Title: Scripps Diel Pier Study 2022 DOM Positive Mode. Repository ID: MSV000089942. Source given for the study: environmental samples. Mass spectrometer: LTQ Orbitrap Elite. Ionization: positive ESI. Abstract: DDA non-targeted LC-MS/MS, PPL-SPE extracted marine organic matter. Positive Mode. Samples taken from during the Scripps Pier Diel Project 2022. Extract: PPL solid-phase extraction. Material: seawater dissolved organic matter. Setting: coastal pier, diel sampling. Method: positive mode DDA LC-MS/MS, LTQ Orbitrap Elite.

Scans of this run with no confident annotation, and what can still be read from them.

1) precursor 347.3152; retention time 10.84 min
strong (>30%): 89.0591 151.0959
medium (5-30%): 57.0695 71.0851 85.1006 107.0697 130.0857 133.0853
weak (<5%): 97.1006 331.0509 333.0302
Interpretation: [M+H]+ of C20H42O4; probably 2-[2-(2-tetradecoxyethoxy)ethoxy]ethanol, CCCCCCCCCCCCCCOCCOCCOCCO or a near isomer.
Peak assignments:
  57.0695 = C4H9+
  71.0851 = C5H11+
  85.1006 = C6H13+
  107.0697 = C4H11O3+
  151.0959 = C6H15O4+
Possible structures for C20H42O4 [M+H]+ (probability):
  2-[2-(2-tetradecoxyethoxy)ethoxy]ethanol, CCCCCCCCCCCCCCOCCOCCOCCO (0.71)
  none of these (0.29)

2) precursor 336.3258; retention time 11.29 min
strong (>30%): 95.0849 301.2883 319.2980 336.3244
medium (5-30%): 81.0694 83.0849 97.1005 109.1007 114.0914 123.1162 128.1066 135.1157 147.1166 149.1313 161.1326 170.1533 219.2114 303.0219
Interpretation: A weak lead: FA 22:2 amide, C22H41NO, [M+H]+.
Peak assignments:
  81.0694 = C6H9+
  83.0849 = C6H11+
  95.0849 = C7H11+
  97.1005 = C7H13+
  109.1007 = C8H13+
  114.0914 = C6H12NO+
  123.1162 = C9H15+
  128.1066 = C7H14NO+
  135.1157 = C10H15+
  147.1166 = C11H15+
  149.1313 = C11H17+
  161.1326 = C12H17+
  170.1533 = C10H20NO+
  301.2883 = C22H37+ (loss of H2O + NH3)
  319.2980 = C22H39O+ (loss of NH3)
  336.3244 = C22H42NO+ precursor

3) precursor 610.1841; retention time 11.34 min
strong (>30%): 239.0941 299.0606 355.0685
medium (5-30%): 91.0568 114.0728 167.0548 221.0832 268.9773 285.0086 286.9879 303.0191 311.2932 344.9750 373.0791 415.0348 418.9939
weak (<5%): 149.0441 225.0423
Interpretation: Reads as siloxane background ion.

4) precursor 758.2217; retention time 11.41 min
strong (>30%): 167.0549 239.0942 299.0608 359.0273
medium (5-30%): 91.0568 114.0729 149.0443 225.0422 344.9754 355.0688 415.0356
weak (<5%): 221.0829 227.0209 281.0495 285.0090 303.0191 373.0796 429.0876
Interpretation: Reads as siloxane background ion.

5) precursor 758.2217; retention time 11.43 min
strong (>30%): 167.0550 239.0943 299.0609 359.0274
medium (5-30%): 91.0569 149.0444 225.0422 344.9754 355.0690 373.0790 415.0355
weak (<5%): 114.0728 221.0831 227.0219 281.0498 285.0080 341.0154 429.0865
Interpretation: Reads as siloxane background ion.

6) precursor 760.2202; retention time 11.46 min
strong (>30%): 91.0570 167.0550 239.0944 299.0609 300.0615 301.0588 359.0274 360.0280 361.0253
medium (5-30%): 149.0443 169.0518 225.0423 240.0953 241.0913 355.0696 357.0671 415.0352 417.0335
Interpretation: Reads as siloxane background ion.

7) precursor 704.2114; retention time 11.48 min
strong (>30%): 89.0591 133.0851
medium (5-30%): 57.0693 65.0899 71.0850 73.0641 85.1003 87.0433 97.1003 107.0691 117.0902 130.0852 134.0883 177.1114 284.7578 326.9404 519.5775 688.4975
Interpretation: Low-mass fragments fit 133.0851 C6H13O3+, 130.0852 C6H12NO2+, 117.0902 C6H13O2+, 97.1003 C7H13+, 89.0591 C4H9O2+, 87.0433 C4H7O2+, 85.1003 C6H13+, 73.0641 C4H9O+, 71.0850 C5H11+, 57.0693 C4H9+. Commonly read as 133.0851 (polyethylene glycol unit), 89.0591 (polyethylene glycol unit), though other structures fit. No formula scored well. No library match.

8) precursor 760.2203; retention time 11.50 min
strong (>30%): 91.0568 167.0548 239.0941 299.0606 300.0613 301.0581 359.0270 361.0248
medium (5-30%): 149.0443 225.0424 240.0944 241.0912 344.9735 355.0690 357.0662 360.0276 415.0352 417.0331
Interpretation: Reads as siloxane background ion.
